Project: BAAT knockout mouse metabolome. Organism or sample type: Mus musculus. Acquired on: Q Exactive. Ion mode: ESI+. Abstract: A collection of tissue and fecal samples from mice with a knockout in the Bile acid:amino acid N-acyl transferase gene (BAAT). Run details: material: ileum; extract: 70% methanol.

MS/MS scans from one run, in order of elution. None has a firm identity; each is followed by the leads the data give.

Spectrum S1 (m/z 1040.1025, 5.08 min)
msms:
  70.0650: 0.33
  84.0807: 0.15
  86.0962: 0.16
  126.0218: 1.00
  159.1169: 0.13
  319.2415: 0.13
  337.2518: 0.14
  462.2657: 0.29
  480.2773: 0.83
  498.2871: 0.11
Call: By mass alone: 159.1169 C12H15+, 86.0962 C5H12N+, 84.0807 C5H10N+, 70.0650 C4H8N+. Commonly read as 86.0962 (leucine or isoleucine immonium), 70.0650 (proline immonium), though other structures fit. No formula scored well. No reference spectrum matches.

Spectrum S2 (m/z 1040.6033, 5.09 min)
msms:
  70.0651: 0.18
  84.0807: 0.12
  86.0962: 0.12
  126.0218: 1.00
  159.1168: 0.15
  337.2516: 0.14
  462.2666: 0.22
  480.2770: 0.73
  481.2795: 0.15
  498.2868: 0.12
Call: By mass alone: 159.1168 C12H15+, 86.0962 C5H12N+, 84.0807 C5H10N+, 70.0651 C4H8N+. Commonly read as 70.0651 (proline immonium), though other structures fit. No formula scored well. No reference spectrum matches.

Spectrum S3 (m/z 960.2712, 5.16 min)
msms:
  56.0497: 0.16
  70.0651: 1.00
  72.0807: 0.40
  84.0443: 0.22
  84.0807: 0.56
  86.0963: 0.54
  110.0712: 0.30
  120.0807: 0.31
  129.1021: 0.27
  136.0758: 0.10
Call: By mass alone: 136.0758 C8H10NO+, 129.1021 C6H13N2O+, 120.0807 C8H10N+, 110.0712 C5H8N3+, 86.0963 C5H12N+, 84.0807 C5H10N+, 84.0443 C4H6NO+, 72.0807 C4H10N+, 70.0651 C4H8N+, 56.0497 C3H6N+. Commonly read as 120.0807 (phenylalanine immonium), 110.0712 (histidine immonium), 86.0963 (leucine or isoleucine immonium), though other structures fit. No formula scored well. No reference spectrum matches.

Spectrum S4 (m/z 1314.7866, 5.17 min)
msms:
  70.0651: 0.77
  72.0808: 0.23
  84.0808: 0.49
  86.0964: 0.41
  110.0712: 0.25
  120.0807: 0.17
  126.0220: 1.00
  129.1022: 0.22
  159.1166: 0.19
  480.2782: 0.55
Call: By mass alone: 159.1166 C12H15+, 129.1022 C6H13N2O+, 120.0807 C8H10N+, 110.0712 C5H8N3+, 86.0964 C5H12N+, 84.0808 C5H10N+, 72.0808 C4H10N+, 70.0651 C4H8N+. Commonly read as 120.0807 (phenylalanine immonium), 110.0712 (histidine immonium), 86.0964 (leucine or isoleucine immonium), though other structures fit. No formula scored well. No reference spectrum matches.

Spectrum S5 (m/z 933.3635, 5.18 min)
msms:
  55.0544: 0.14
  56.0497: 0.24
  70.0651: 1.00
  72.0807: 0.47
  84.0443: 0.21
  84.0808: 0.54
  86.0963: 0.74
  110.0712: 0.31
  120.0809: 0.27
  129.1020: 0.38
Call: By mass alone: 129.1020 C6H13N2O+, 120.0809 C8H10N+, 110.0712 C5H8N3+, 86.0963 C5H12N+, 84.0808 C5H10N+, 84.0443 C4H6NO+, 72.0807 C4H10N+, 70.0651 C4H8N+, 56.0497 C3H6N+, 55.0544 C4H7+. Commonly read as 120.0809 (phenylalanine immonium), 110.0712 (histidine immonium), 86.0963 (leucine or isoleucine immonium), though other structures fit. No formula scored well. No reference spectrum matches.

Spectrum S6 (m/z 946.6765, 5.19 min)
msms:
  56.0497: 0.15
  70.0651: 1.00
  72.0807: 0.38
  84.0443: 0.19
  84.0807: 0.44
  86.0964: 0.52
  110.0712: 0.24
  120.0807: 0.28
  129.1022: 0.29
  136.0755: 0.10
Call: By mass alone: 136.0755 C8H10NO+, 129.1022 C6H13N2O+, 120.0807 C8H10N+, 110.0712 C5H8N3+, 86.0964 C5H12N+, 84.0807 C5H10N+, 84.0443 C4H6NO+, 72.0807 C4H10N+, 70.0651 C4H8N+, 56.0497 C3H6N+. Commonly read as 120.0807 (phenylalanine immonium), 110.0712 (histidine immonium), 86.0964 (leucine or isoleucine immonium), though other structures fit. No formula scored well. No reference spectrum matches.

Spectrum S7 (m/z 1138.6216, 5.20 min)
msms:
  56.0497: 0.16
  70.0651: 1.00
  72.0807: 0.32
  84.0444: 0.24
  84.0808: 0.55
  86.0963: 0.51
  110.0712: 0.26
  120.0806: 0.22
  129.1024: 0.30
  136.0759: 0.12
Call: By mass alone: 136.0759 C8H10NO+, 129.1024 C6H13N2O+, 120.0806 C8H10N+, 110.0712 C5H8N3+, 86.0963 C5H12N+, 84.0808 C5H10N+, 84.0444 C4H6NO+, 72.0807 C4H10N+, 70.0651 C4H8N+, 56.0497 C3H6N+. Commonly read as 120.0806 (phenylalanine immonium), 110.0712 (histidine immonium), 86.0963 (leucine or isoleucine immonium), though other structures fit. No formula scored well. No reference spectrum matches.

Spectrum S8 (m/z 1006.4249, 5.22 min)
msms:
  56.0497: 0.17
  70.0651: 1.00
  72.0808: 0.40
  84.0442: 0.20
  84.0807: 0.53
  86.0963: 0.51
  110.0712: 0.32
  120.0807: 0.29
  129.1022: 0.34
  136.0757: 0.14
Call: By mass alone: 136.0757 C8H10NO+, 129.1022 C6H13N2O+, 120.0807 C8H10N+, 110.0712 C5H8N3+, 86.0963 C5H12N+, 84.0807 C5H10N+, 84.0442 C4H6NO+, 72.0808 C4H10N+, 70.0651 C4H8N+, 56.0497 C3H6N+. Commonly read as 120.0807 (phenylalanine immonium), 110.0712 (histidine immonium), 86.0963 (leucine or isoleucine immonium), though other structures fit. No formula scored well. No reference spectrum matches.

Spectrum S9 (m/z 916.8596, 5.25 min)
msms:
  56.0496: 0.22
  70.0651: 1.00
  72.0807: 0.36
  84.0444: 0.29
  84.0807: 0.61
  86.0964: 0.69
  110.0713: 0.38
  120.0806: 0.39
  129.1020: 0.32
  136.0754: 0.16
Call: By mass alone: 136.0754 C8H10NO+, 129.1020 C6H13N2O+, 120.0806 C8H10N+, 110.0713 C5H8N3+, 86.0964 C5H12N+, 84.0807 C5H10N+, 84.0444 C4H6NO+, 72.0807 C4H10N+, 70.0651 C4H8N+, 56.0496 C3H6N+. Commonly read as 136.0754 (tyrosine immonium), 120.0806 (phenylalanine immonium), 110.0713 (histidine immonium), though other structures fit. No formula scored well. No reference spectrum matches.

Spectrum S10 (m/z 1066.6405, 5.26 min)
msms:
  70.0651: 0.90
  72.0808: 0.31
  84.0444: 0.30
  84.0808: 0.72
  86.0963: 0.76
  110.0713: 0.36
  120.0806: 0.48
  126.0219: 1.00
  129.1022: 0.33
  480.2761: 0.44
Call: By mass alone: 129.1022 C6H13N2O+, 120.0806 C8H10N+, 110.0713 C5H8N3+, 86.0963 C5H12N+, 84.0808 C5H10N+, 84.0444 C4H6NO+, 72.0808 C4H10N+, 70.0651 C4H8N+. Commonly read as 120.0806 (phenylalanine immonium), 110.0713 (histidine immonium), 86.0963 (leucine or isoleucine immonium), though other structures fit. No formula scored well. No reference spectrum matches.

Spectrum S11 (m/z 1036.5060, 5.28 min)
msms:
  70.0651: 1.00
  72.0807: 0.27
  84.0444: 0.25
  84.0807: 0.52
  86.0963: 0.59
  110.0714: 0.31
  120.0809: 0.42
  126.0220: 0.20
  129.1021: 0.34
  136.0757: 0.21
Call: By mass alone: 136.0757 C8H10NO+, 129.1021 C6H13N2O+, 120.0809 C8H10N+, 110.0714 C5H8N3+, 86.0963 C5H12N+, 84.0807 C5H10N+, 84.0444 C4H6NO+, 72.0807 C4H10N+, 70.0651 C4H8N+. Commonly read as 136.0757 (tyrosine immonium), 120.0809 (phenylalanine immonium), 110.0714 (histidine immonium), though other structures fit. No formula scored well. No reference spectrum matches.

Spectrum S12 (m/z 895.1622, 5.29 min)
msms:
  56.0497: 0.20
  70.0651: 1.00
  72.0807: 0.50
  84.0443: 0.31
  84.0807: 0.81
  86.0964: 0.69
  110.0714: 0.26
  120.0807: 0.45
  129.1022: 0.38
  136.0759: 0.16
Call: By mass alone: 136.0759 C8H10NO+, 129.1022 C6H13N2O+, 120.0807 C8H10N+, 110.0714 C5H8N3+, 86.0964 C5H12N+, 84.0807 C5H10N+, 84.0443 C4H6NO+, 72.0807 C4H10N+, 70.0651 C4H8N+, 56.0497 C3H6N+. Commonly read as 136.0759 (tyrosine immonium), 120.0807 (phenylalanine immonium), 110.0714 (histidine immonium), though other structures fit. No formula scored well. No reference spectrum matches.

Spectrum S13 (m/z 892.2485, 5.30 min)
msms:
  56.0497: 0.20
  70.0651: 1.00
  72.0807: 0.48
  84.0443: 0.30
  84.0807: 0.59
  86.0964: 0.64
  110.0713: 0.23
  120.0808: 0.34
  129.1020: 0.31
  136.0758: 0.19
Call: By mass alone: 136.0758 C8H10NO+, 129.1020 C6H13N2O+, 120.0808 C8H10N+, 110.0713 C5H8N3+, 86.0964 C5H12N+, 84.0807 C5H10N+, 84.0443 C4H6NO+, 72.0807 C4H10N+, 70.0651 C4H8N+, 56.0497 C3H6N+. Commonly read as 136.0758 (tyrosine immonium), 120.0808 (phenylalanine immonium), 110.0713 (histidine immonium), though other structures fit. No formula scored well. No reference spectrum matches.

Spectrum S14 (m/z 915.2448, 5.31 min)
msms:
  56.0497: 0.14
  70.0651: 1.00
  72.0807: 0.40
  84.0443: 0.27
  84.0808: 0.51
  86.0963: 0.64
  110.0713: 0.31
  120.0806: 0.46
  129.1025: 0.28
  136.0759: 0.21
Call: By mass alone: 136.0759 C8H10NO+, 129.1025 C6H13N2O+, 120.0806 C8H10N+, 110.0713 C5H8N3+, 86.0963 C5H12N+, 84.0808 C5H10N+, 84.0443 C4H6NO+, 72.0807 C4H10N+, 70.0651 C4H8N+, 56.0497 C3H6N+. Commonly read as 136.0759 (tyrosine immonium), 120.0806 (phenylalanine immonium), 110.0713 (histidine immonium), though other structures fit. No formula scored well. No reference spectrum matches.

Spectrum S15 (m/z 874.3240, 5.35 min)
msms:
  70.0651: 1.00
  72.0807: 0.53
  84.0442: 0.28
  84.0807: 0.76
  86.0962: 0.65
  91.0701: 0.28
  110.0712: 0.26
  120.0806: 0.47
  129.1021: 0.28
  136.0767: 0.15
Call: By mass alone: 129.1021 C6H13N2O+, 120.0806 C8H10N+, 110.0712 C5H8N3+, 86.0962 C5H12N+, 84.0807 C5H10N+, 84.0442 C4H6NO+, 72.0807 C4H10N+, 70.0651 C4H8N+. Commonly read as 120.0806 (phenylalanine immonium), 110.0712 (histidine immonium), 86.0962 (leucine or isoleucine immonium), though other structures fit. No formula scored well. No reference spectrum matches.

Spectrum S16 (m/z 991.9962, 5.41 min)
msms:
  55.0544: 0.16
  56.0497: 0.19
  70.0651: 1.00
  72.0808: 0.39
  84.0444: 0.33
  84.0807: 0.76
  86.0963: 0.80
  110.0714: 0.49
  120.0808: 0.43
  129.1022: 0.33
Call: By mass alone: 129.1022 C6H13N2O+, 120.0808 C8H10N+, 110.0714 C5H8N3+, 86.0963 C5H12N+, 84.0807 C5H10N+, 84.0444 C4H6NO+, 72.0808 C4H10N+, 70.0651 C4H8N+, 56.0497 C3H6N+, 55.0544 C4H7+. Commonly read as 120.0808 (phenylalanine immonium), 110.0714 (histidine immonium), 86.0963 (leucine or isoleucine immonium), though other structures fit. No formula scored well. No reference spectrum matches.

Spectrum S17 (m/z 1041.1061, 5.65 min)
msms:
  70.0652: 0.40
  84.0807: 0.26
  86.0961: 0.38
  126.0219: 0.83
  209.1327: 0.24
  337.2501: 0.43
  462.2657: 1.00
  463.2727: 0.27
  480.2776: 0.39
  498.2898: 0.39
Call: By mass alone: 86.0961 C5H12N+, 84.0807 C5H10N+, 70.0652 C4H8N+. Commonly read as 86.0961 (leucine or isoleucine immonium), 84.0807 (lysine or pipecolate immonium), 70.0652 (proline immonium), though other structures fit. No formula scored well. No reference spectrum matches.

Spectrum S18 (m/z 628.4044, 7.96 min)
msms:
  55.0546: 0.08  # C4H7+
  67.0545: 0.06  # C5H7+
  111.0442: 0.11  # C6H7O2+
  123.0440: 1.00  # C7H7O2+
  147.0441: 0.11  # C9H7O2+
  375.3189: 0.06
  389.3411: 0.07  # C26H45O2+
  417.3353: 0.57  # C27H45O3+
  435.3454: 0.38  # C27H47O4+
  441.3351: 0.09
Call: Likely formula C33H54O10 ([M+NH4]+, ion C33H58NO10+). This scan alone may not settle the call. Confidence 0.87.
Ranked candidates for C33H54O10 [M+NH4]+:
- 0.14 O=C(O)CCCCCCCCCCCCCCCCCCCCc1cc(O)cc(OC2OC(C(=O)O)C(O)C(O)C2O)c1 (in silico)
- 0.86 none of these

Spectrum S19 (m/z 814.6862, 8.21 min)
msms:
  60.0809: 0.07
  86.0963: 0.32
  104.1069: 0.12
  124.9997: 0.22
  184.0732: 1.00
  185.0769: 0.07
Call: Lipid SM 42:2;O2 (C47H93N2O6P, [M+H]+); chains and positions are not fixed. The selected precursor is its M+1 isotope peak. Confidence 0.93.

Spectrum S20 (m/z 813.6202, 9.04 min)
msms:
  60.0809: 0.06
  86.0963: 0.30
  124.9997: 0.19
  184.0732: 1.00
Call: Likely the lipid PC 38:3 (C46H86NO8P, [M+H]+). The selected precursor is its M+1 isotope peak. Confidence 0.78.

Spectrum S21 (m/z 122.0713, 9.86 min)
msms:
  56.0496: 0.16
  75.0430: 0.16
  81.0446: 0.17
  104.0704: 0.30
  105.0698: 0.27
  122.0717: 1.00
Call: Best ion formula, uncertain: C6H8N3+.
